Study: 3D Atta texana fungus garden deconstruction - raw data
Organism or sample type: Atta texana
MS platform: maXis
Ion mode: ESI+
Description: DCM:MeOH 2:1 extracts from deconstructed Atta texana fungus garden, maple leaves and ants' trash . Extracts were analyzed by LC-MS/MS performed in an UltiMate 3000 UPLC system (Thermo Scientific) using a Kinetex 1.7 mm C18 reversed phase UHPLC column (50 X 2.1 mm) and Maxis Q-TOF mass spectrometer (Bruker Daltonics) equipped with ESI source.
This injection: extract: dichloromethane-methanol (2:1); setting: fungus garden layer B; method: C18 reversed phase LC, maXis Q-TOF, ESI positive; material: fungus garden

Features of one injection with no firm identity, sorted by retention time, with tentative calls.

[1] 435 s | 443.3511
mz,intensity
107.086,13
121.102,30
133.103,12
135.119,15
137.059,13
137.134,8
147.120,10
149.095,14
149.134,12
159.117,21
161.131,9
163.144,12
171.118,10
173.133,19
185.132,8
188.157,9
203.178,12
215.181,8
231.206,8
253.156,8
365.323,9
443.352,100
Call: Ion formula C29H47O3+; adduct and structure open.

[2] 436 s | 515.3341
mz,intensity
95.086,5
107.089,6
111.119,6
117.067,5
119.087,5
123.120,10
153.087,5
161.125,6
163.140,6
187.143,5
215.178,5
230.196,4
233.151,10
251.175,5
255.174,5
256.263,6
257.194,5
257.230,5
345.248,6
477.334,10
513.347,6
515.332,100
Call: Tentative composition C29H48NaO6+. This scan alone may not settle the call.

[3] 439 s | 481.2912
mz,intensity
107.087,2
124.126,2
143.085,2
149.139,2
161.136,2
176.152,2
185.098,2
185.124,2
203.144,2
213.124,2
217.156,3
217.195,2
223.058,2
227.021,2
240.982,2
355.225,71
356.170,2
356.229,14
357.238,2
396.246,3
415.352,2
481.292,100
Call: Likely formula C28H42O5 ([M+Na]+, ion C28H42NaO5+). Likely class: Prenol lipids. Estimated probability 0.78.
Structure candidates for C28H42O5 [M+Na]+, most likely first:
Chaxine B, CC(C)C(C)C=CC(C)C1CCC2C(=CC(=O)OC3(C)CCC(O)CC3=O)C(=O)CCC21C, p=30%
CC(C)C(C)C=CC(C)C1CCC2C(=CC(=O)OC3CCC(C)(O)C(=O)C3)C(=O)CCC21C, p=5%
other, p=65%
